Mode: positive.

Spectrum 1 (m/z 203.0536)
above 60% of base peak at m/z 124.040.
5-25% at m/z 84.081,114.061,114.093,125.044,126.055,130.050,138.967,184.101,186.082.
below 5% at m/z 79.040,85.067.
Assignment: Not annotated. Elutes at 0.3 min.

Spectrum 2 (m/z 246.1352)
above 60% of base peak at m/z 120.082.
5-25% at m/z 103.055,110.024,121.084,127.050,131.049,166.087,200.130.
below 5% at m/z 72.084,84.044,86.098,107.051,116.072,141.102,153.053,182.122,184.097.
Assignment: Ion formula probably C11H20NO5+. This ion alone may not settle the call. Confidence 0.58. Elutes at 0.5 min.
Assigned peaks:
84.044: C4H6NO+ (C7H14O4 lost)
86.098: C5H12N+ (C6H8O5 lost)
103.055: C8H7+ (C3H13NO5 lost)
110.024: C5H4NO2+ (C6H16O3 lost)
120.082: C8H10N+ (C3H10O5 lost)
131.049: C9H7O+ (C2H13NO4 lost)
166.087: C9H12NO2+ (C2H8O3 lost)
200.130: C10H18NO3+ (CH2O2 lost)

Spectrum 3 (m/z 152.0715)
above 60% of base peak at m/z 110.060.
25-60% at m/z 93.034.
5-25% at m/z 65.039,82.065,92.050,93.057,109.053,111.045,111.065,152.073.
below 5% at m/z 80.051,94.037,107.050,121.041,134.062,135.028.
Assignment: [M+H]+ of C8H9NO2, probably Acetaminophen, CC(=O)Nc1ccc(O)cc1. Confidence 0.89. Elutes at 0.7 min.
Structure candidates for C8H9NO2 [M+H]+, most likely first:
Acetaminophen, CC(=O)Nc1ccc(O)cc1: 0.89
none of these: 0.11
Assigned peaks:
65.039: C5H5+ (C3H5NO2 lost)
82.065: C5H8N+ (C3H2O2 lost)
92.050: C6H6N+ (C2H4O2 lost)
93.034: C6H5O+ (piece *c1ccc(O)cc1)
110.060: C6H8NO+ (C2H2O lost)
111.045: C6H7O2+ (C2H3N lost)
152.073: C8H10NO2+ (precursor)

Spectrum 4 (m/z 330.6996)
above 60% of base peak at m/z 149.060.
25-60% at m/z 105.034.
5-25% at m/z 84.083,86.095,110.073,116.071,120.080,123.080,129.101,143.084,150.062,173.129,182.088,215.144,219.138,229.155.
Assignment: Small ions: 116.071 C5H10NO2+, 86.095 C5H12N+, 84.083 C5H10N+. Elutes at 2.7 min.

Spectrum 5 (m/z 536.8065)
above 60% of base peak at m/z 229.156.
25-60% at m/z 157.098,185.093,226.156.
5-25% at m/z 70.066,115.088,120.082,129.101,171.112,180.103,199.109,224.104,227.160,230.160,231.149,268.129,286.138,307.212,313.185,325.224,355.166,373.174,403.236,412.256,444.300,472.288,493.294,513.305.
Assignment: Small ions: 115.088 C5H11N2O+, 70.066 C4H8N+. Elutes at 3.6 min.

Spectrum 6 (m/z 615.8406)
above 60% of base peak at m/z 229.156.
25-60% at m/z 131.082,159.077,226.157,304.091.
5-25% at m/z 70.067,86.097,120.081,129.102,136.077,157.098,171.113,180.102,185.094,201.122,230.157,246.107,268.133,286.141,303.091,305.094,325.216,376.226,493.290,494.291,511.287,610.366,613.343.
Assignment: Small ions: 86.097 C5H12N+, 70.067 C4H8N+. Elutes at 3.6 min.

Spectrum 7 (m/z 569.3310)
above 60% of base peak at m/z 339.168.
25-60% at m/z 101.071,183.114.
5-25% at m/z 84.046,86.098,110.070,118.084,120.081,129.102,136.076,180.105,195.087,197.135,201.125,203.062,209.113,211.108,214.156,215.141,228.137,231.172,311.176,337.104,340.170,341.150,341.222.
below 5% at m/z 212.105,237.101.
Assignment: C26H45N6O8+; most likely C26H44N6O8 as [M+H]+. No structure assigned. Confidence 0.87. Elutes at 3.7 min.
Structure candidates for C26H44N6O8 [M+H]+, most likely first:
CCC(C)C(NC(=O)C(CCC(N)=O)NC(=O)C(NC(=O)C1CCC(=O)N1)C(C)C)C(=O)NC(C(=O)O)C(C)C (in silico): 0.06
CC(C)CC(NC(=O)C(CCC(N)=O)NC(=O)C(NC(=O)C1CCC(=O)N1)C(C)C)C(=O)NC(C(=O)O)C(C)C (in silico): 0.05
none of these: 0.89
Assigned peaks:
84.046: C4H6NO+
86.098: C5H12N+
101.071: C4H9N2O+
120.081: C8H10N+
136.076: C8H10NO+
183.114: C9H15N2O2+
201.125: C9H17N2O3+
209.113: C7H17N2O5+
211.108: C10H15N2O3+
214.156: C10H20N3O2+
215.141: C10H19N2O3+
231.172: C11H23N2O3+
337.104: C15H17N2O7+
339.168: C15H23N4O5+
341.150: C14H21N4O6+

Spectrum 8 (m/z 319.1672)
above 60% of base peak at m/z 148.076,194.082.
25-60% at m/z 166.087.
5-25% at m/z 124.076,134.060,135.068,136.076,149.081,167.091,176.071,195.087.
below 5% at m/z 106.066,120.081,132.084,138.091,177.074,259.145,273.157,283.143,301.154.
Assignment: C17H23N2O4+; most likely C17H22N2O4 as [M+H]+. No structure assigned. Confidence 0.88. Elutes at 3.8 min.
Assigned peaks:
106.066: C7H8N+
124.076: C7H10NO+ (C10H13NO3 lost)
134.060: C8H8NO+ (C9H15NO3 lost)
136.076: C8H10NO+ (C9H13NO3 lost)
148.076: C9H10NO+ (C8H13NO3 lost)
166.087: C9H12NO2+ (C8H11NO2 lost)
176.071: C10H10NO2+ (C7H13NO2 lost)
194.082: C10H12NO3+ (C7H11NO lost)

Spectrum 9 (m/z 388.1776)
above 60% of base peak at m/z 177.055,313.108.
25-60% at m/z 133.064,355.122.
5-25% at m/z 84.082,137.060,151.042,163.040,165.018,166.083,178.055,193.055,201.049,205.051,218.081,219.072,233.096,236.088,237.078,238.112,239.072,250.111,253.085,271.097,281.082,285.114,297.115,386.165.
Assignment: Ion formula C21H26NO6+; adduct and structure open. A better scan would help confirm this. Confidence 0.94. Elutes at 3.9 min.
Assigned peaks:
84.082: C5H10N+
133.064: C9H9O+
137.060: C8H9O2+
163.040: C9H7O3+
165.018: C8H5O4+
177.055: C10H9O3+
205.051: C11H9O4+ (C10H17NO2 lost)
218.081: C12H12NO3+ (C9H14O3 lost)
237.078: C12H13O5+ (C9H13NO lost)
239.072: C15H11O3+ (C6H15NO3 lost)
253.085: C16H13O3+ (C5H13NO3 lost)
271.097: C16H15O4+ (C5H11NO2 lost)
285.114: C17H17O4+ (C4H9NO2 lost)
297.115: C18H17O4+ (C3H9NO2 lost)
313.108: C18H17O5+ (C3H9NO lost)

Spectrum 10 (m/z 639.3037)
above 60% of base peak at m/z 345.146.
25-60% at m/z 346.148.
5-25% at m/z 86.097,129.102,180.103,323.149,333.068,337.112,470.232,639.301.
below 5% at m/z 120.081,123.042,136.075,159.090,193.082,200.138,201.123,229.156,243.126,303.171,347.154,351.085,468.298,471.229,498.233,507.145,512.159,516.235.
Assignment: C33H43N4O9+; most likely C33H42N4O9 as [M+H]+. No structure assigned. Confidence 0.71. Elutes at 4.1 min.
Assigned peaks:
86.097: C5H12N+
129.102: C6H13N2O+
136.075: C8H10NO+
180.103: C10H14NO2+
303.171: C17H23N2O3+
345.146: C18H21N2O5+
639.301: C33H43N4O9+ (precursor)

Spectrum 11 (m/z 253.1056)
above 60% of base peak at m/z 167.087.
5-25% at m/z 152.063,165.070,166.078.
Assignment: Candidate ion formulas, none certain: C17H17S+, score 0.62. The first would be C17H16S as [M+H]+. Under C17H17S+: peaks explained: 167.087 C13H11+, 165.070 C13H9+. Elutes at 4.1 min.

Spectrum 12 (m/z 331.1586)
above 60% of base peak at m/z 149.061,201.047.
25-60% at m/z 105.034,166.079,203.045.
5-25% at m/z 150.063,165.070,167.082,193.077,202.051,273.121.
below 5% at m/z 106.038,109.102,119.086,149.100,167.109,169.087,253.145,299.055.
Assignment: Tentatively 2-[4-[(4-chlorophenyl)-phenylmethyl]piperazin-1-yl]ethanol, OCCN1CCN(C(c2ccccc2)c2ccc(Cl)cc2)CC1 (C19H23ClN2O, [M+H]+). Class: Benzene and substituted derivatives. Confidence 0.60. Elutes at 4.5 min.
Structure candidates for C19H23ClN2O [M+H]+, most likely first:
2-[4-[(4-chlorophenyl)-phenylmethyl]piperazin-1-yl]ethanol, OCCN1CCN(C(c2ccccc2)c2ccc(Cl)cc2)CC1: 0.60
none of these: 0.40
Assigned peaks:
105.034: C7H5O+
165.070: C13H9+ (C6H15ClN2O lost)
193.077: C12H14Cl+ (C7H10N2O lost)
201.047: C13H10Cl+ (C6H14N2O lost)

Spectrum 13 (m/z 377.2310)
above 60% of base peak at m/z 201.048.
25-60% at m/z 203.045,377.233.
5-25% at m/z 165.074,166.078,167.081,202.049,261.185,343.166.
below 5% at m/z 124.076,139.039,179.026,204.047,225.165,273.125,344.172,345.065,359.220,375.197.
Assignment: Ion formula probably C20H34NaO5+. A better scan would help confirm this. Some main peaks are unassigned, so the spectrum may be mixed. Elutes at 4.5 min.

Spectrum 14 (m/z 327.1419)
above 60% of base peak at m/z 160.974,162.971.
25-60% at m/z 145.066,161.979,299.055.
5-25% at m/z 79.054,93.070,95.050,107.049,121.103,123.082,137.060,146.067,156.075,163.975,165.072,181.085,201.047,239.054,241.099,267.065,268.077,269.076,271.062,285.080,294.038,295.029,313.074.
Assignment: Ion formula probably C14H24NaO7+. The call may need more than this one scan. Some main peaks are unassigned, so the spectrum may be mixed. Elutes at 4.5 min.

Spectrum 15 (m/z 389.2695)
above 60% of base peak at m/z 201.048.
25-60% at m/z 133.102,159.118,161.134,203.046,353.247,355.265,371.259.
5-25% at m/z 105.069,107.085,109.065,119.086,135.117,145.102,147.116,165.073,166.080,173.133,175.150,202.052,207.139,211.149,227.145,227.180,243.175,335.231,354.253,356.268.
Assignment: Ion formula C24H37O4+; adduct and structure open. Confidence 0.92. Elutes at 4.7 min.
Assigned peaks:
105.069: C8H9+
107.085: C8H11+
109.065: C7H9O+
119.086: C9H11+
133.102: C10H13+
135.117: C10H15+
145.102: C11H13+
147.116: C11H15+
159.118: C12H15+
161.134: C12H17+
173.133: C13H17+
175.150: C13H19+
207.139: C13H19O2+ (C11H18O2 lost)
211.149: C16H19+ (C8H18O4 lost)
227.145: C16H19O+ (C8H18O3 lost)
227.180: C17H23+ (C7H14O4 lost)
243.175: C17H23O+ (C7H14O3 lost)
353.247: C24H33O2+ (2 H2O lost)
371.259: C24H35O3+ (H2O lost)

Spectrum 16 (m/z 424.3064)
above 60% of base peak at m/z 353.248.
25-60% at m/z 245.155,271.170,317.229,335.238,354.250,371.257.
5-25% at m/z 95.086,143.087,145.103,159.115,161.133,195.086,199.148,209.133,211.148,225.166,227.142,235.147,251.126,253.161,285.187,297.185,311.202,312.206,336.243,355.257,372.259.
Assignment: Tentatively 7-Ketodeoxycholic acid, CC(CCC(=O)O)C1CCC2C3C(=O)CC4CC(O)CCC4(C)C3CC(O)C12C (C24H38O5, [M+NH4]+). Confidence 0.65. Elutes at 4.9 min.
Structure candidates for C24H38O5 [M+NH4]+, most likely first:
7-Ketodeoxycholic acid, CC(CCC(=O)O)C1CCC2C3C(=O)CC4CC(O)CCC4(C)C3CC(O)C12C: 0.65
none of these: 0.35
Assigned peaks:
95.086: C7H11+
143.087: C11H11+
145.103: C11H13+
161.133: C12H17+
199.148: C15H19+
209.133: C16H17+
211.148: C16H19+
225.166: C17H21+ (C7H21NO5 lost)
227.142: C16H19O+ (C8H23NO4 lost)
251.126: C14H19O4+ (C10H23NO lost)
311.202: C21H27O2+ (C3H15NO3 lost)
335.238: C24H31O+ (H11NO4 lost)
353.248: C24H33O2+ (H9NO3 lost)
371.257: C24H35O3+ (2 H2O + NH3 lost)

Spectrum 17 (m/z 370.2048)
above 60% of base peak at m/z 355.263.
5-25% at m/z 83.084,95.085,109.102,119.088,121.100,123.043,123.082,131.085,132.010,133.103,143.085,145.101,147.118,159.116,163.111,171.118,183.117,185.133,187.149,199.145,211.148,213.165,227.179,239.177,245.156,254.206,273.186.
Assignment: Ion formula C19H32NO4S+; adduct and structure open. A better scan would help confirm this. Confidence 0.91. Elutes at 5.3 min.
Assigned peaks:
83.084: C6H11+
95.085: C7H11+
109.102: C8H13+
119.088: C6H15S+
123.043: C7H7O2+
123.082: C8H11O+
131.085: C10H11+
133.103: C10H13+
143.085: C11H11+
145.101: C11H13+
147.118: C11H15+
163.111: C11H15O+
171.118: C13H15+ (C6H17NO4S lost)
183.117: C14H15+ (C5H17NO4S lost)
185.133: C14H17+ (C5H15NO4S lost)
187.149: C14H19+ (C5H13NO4S lost)
211.148: C16H19+ (C3H13NO4S lost)
213.165: C16H21+ (C3H11NO4S lost)
227.179: C17H23+ (C2H9NO4S lost)
273.186: C18H25O2+ (CH7NO2S lost)

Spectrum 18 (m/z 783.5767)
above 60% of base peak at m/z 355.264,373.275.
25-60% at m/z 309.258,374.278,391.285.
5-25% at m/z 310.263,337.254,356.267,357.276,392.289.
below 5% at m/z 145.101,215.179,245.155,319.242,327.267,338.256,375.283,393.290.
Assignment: Tentatively CC(CCC(=O)O)C1CCC2C3C(O)CC4CC(OC(=O)CCC(C)C5CCC6C7C(O)CC8CC(O)CCC8(C)C7CC(O)C56C)CCC4(C)C3CCC12C or a related isomer (C48H78O8, [M+H]+). A better scan would help confirm this. Confidence 0.51. Elutes at 5.7 min.
Structure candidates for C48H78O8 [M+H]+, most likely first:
CC(CCC(=O)O)C1CCC2C3C(O)CC4CC(OC(=O)CCC(C)C5CCC6C7C(O)CC8CC(O)CCC8(C)C7CC(O)C56C)CCC4(C)C3CCC12C: 0.27
CC(CCC(=O)OC1CCC2(C)C(C1)CC(O)C1C2CC(O)C2(C)C(C(C)CCC(=O)O)CCC12)C1CCC2C3CCC4CC(O)CCC4(C)C3CC(O)C12C: 0.07
CC(CCC(=O)OC1CCC2(C)C(C1)CC(O)C1C2CC(O)C2(C)C(C(C)CCC(=O)O)CCC12)C1CCC2C3C(O)CC4CC(O)CCC4(C)C3CCC12C: 0.05
none of these: 0.61
Assigned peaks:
309.258: C23H33+
337.254: C24H33O+
355.264: C24H35O2+
373.275: C24H37O3+
391.285: C24H39O4+

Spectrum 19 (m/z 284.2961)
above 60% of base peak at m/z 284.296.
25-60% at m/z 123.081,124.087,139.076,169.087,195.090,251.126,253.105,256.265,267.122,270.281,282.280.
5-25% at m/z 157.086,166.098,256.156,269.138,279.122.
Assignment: Ion formula probably C18H38NO+. Some main peaks are unassigned, so the spectrum may be mixed. Elutes at 10.0 min.

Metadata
Species: Homo sapiens
MS platform: maXis
Preparation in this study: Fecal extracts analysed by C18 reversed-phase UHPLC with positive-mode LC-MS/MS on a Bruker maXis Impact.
Time: baseline
Material: feces
Method: C18 RP-UHPLC, positive mode, Bruker maXis Impact
Treatment: baseline before ketone supplementation
Dataset: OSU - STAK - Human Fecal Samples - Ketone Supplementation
Tags: fecal, ketone, human
